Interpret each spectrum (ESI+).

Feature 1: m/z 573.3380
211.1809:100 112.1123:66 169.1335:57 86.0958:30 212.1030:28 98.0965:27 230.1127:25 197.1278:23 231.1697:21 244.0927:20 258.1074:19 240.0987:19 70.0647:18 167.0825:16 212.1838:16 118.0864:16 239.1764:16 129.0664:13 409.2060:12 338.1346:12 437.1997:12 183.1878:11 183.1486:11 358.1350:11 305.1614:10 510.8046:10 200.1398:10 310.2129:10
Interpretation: Fragments with one fitting formula: 169.1335 C9H17N2O+, 129.0664 C5H9N2O2+, 118.0864 C5H12NO2+, 112.1123 C7H14N+, 98.0965 C6H12N+, 70.0647 C4H8N+. RT = 4.9 min

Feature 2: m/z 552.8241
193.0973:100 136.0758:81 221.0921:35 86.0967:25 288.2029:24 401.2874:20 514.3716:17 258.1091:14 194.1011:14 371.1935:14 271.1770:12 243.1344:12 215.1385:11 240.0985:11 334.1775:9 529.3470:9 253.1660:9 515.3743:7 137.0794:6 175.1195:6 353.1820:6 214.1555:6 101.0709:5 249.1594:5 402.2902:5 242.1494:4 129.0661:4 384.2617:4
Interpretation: Fragments with one fitting formula: 136.0758 C8H10NO+, 101.0709 C4H9N2O+, 86.0967 C5H12N+. RT = 4.8 min

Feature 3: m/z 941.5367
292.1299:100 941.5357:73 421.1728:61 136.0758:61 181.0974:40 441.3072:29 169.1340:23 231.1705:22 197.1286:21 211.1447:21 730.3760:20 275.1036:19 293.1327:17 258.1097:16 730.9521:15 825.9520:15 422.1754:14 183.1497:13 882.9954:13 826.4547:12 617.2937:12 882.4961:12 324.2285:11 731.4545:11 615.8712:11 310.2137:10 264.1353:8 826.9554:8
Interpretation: Fragments with one fitting formula: 169.1340 C9H17N2O+, 136.0758 C8H10NO+. RT = 5.0 min

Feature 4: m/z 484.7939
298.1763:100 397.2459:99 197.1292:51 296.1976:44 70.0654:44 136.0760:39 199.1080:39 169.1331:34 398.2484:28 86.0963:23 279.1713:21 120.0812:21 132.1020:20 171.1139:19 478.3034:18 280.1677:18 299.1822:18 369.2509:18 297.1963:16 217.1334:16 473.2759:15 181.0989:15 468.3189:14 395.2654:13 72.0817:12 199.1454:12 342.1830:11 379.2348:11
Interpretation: Fragments with one fitting formula: 136.0760 C8H10NO+, 132.1020 C6H14NO2+, 120.0812 C8H10N+, 86.0963 C5H12N+, 70.0654 C4H8N+. RT = 5.0 min

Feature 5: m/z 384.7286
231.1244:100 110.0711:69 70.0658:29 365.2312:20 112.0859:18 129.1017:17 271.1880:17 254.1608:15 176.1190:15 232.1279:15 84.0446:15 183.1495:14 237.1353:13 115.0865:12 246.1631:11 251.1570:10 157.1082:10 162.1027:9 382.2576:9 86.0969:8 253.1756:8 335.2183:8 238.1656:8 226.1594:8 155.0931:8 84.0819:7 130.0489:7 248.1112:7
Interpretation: Fragments with one fitting formula: 162.1027 C9H12N3+, 157.1082 C6H13N4O+, 155.0931 C6H11N4O+, 115.0865 C5H11N2O+, 110.0711 C5H8N3+, 86.0969 C5H12N+, 84.0446 C4H6NO+. RT = 4.9 min

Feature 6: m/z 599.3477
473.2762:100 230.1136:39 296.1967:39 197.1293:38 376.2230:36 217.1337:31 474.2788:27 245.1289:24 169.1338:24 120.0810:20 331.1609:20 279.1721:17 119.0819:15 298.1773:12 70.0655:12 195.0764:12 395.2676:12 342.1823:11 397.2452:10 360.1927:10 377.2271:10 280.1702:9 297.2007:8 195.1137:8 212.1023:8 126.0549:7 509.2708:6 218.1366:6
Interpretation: Fragments with one fitting formula: 169.1338 C9H17N2O+, 126.0549 C6H8NO2+, 120.0810 C8H10N+, 119.0819 C4H11N2O2+, 70.0655 C4H8N+. RT = 4.9 min

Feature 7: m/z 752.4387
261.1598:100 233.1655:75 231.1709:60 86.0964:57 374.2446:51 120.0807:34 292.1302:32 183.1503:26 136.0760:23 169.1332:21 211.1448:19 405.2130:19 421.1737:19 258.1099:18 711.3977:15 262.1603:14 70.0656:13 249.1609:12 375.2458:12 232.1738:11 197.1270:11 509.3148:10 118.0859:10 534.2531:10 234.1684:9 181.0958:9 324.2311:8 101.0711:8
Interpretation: Fragments with one fitting formula: 169.1332 C9H17N2O+, 136.0760 C8H10NO+, 120.0807 C8H10N+, 118.0859 C5H12NO2+, 101.0711 C4H9N2O+, 86.0964 C5H12N+, 70.0656 C4H8N+. RT = 5.4 min

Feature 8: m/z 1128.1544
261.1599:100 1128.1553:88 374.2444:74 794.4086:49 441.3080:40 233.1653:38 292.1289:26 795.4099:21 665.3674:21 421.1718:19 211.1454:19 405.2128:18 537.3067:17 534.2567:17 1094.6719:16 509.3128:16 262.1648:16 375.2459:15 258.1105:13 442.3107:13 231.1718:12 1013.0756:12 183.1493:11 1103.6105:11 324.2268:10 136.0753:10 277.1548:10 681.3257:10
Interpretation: Fragments with one fitting formula: 136.0753 C8H10NO+. RT = 5.4 min

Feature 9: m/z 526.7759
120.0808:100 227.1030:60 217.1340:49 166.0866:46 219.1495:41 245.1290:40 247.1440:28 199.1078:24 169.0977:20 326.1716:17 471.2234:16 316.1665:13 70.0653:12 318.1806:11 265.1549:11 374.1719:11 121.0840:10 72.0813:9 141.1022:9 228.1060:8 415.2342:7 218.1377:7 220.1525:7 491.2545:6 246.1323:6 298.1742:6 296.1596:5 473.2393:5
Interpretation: Fragments with one fitting formula: 169.0977 C8H13N2O2+, 166.0866 C9H12NO2+, 141.1022 C7H13N2O+, 120.0808 C8H10N+, 72.0813 C4H10N+, 70.0653 C4H8N+. RT = 5.0 min

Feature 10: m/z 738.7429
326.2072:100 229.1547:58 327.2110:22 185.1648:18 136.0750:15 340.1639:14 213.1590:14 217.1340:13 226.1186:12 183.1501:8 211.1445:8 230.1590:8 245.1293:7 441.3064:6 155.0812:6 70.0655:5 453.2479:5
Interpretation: Fragments with one fitting formula: 155.0812 C7H11N2O2+, 70.0655 C4H8N+. RT = 4.9 min

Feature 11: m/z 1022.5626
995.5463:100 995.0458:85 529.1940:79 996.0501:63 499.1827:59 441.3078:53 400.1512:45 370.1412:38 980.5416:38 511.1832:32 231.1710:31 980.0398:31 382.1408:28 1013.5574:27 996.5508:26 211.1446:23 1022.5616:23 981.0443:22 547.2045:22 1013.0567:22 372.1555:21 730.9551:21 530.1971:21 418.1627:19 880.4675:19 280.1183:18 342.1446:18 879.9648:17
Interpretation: Unassigned. RT = 5.0 min

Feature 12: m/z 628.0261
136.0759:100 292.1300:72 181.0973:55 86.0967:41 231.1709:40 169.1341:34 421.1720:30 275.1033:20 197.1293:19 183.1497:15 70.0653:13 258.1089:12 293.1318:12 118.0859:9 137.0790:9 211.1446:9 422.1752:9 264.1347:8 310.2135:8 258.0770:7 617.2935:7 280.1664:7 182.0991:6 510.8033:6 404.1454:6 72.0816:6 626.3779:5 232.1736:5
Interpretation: Fragments with one fitting formula: 169.1341 C9H17N2O+, 136.0759 C8H10NO+, 118.0859 C5H12NO2+, 86.0967 C5H12N+, 70.0653 C4H8N+. RT = 5.0 min

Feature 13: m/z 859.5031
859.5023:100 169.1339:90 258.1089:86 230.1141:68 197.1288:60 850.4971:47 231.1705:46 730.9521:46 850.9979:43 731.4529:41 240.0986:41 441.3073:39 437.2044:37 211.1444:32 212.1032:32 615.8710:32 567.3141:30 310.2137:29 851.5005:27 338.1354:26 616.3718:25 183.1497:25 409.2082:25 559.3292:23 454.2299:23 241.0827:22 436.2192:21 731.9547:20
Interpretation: Fragments with one fitting formula: 169.1339 C9H17N2O+. RT = 4.9 min

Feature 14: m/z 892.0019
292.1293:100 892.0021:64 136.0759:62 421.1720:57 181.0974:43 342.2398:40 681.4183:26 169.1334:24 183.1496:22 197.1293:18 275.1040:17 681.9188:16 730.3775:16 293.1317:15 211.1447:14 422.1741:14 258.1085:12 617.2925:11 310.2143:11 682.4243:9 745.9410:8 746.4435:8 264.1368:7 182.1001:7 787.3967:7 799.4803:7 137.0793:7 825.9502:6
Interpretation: Fragments with one fitting formula: 169.1334 C9H17N2O+, 136.0759 C8H10NO+. RT = 4.9 min

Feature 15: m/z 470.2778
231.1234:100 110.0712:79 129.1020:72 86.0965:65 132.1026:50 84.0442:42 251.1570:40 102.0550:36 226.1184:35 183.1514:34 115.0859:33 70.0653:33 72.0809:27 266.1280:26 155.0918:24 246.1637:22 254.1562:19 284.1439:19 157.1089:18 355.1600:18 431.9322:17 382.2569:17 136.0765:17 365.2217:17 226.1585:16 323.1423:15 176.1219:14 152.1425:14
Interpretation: Fragments with one fitting formula: 157.1089 C6H13N4O+, 129.1020 C6H13N2O+, 110.0712 C5H8N3+, 102.0550 C4H8NO2+, 86.0965 C5H12N+, 84.0442 C4H6NO+, 72.0809 C4H10N+, 70.0653 C4H8N+. RT = 5.1 min

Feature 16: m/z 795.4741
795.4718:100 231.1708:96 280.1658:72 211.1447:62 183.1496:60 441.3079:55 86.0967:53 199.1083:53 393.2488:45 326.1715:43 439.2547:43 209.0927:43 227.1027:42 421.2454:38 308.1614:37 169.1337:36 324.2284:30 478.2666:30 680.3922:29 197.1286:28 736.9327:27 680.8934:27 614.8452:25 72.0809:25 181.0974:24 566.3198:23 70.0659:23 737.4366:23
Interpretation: Fragments with one fitting formula: 169.1337 C9H17N2O+, 86.0967 C5H12N+, 72.0809 C4H10N+. RT = 5.0 min

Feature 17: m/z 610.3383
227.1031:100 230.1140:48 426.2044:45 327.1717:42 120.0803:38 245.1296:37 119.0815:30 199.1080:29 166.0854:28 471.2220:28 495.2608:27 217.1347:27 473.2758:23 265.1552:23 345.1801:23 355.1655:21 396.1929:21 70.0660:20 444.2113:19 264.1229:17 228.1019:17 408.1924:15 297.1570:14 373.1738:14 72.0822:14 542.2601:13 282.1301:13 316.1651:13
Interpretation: Fragments with one fitting formula: 120.0803 C8H10N+, 119.0815 C4H11N2O2+. RT = 4.9 min

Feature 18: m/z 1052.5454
491.2507:100 735.3708:85[C38H51N6O9+] 1052.5444:69[precursor] 326.1718:40 736.3740:37 227.1031:33 492.2541:26 806.4081:24[C41H56N7O10+] 570.2924:19 471.2243:17 562.3023:16 887.4650:16[C46H63N8O10+] 245.1288:15[C14H17N2O2+] 217.1340:13[C13H17N2O+] 807.4111:10 888.4688:9 316.1664:9[C17H22N3O3+] 737.3764:9 318.1820:9[C17H24N3O3+] 534.3076:9 247.1444:8[C14H19N2O2+] 473.2397:8 415.2347:8 265.1554:8[C14H21N2O3+] 788.3970:8 120.0809:7[C8H10N+] 327.1750:7 638.3184:7
Interpretation: [M+H]+ of C55H73N9O12; a weak lead is CC(NC(=O)C(NC(=O)C(N)Cc1ccccc1)C(C)C)C(=O)N1CCCC1C(=O)NC(Cc1ccccc1)C(=O)N1CCCC1C(=O)NC(CCC(=O)O)C(=O)NC(C(=O)NC(Cc1ccccc1)C(=O)O)C(C)C or something close to it. Class: Carboxylic acids and derivatives. Confidence 0.67. RT = 5.0 min.
Chance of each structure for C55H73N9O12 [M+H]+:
  CC(NC(=O)C(NC(=O)C(N)Cc1ccccc1)C(C)C)C(=O)N1CCCC1C(=O)NC(Cc1ccccc1)C(=O)N1CCCC1C(=O)NC(CCC(=O)O)C(=O)NC(C(=O)NC(Cc1ccccc1)C(=O)O)C(C)C, p=67%
  none of these, p=33%

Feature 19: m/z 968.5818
473.2766:100 474.2804:28 968.5825:27[precursor] 496.3141:26 397.2452:24 298.1776:9[C15H20N7+] 497.3170:8 572.3452:5 398.2489:5 468.3182:5 475.2814:5 376.2241:5 296.1974:4[C15H26N3O3+]
Interpretation: [M+H]+ of C49H77N9O11; a weak lead is CC(C)CC(NC(=O)C(Cc1ccccc1)NC(=O)C1CCCN1C(=O)C1CCCN1C(=O)C(NC(=O)C(NC(=O)C(NC(=O)C1CCCN1C(=O)C(N)C(C)O)C(C)C)C(C)C)C(C)C)C(=O)O or something close to it. Class: Polypeptides. Confidence 0.51. RT = 5.0 min.
Chance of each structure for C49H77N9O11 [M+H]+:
  CC(C)CC(NC(=O)C(Cc1ccccc1)NC(=O)C1CCCN1C(=O)C1CCCN1C(=O)C(NC(=O)C(NC(=O)C(NC(=O)C1CCCN1C(=O)C(N)C(C)O)C(C)C)C(C)C)C(C)C)C(=O)O, p=38%
  none of these, p=62%

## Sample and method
Source given for the study: food metagenome
Instrument: maXis
Study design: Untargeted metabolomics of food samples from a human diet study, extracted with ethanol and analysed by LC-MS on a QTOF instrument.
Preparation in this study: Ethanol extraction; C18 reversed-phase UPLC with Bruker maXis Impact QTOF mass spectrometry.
Extract: ethanol
Method: C18 RP-UPLC, Bruker maXis Impact QTOF
Material: food
Study: ONR - Human Diet - QTOF
Accession: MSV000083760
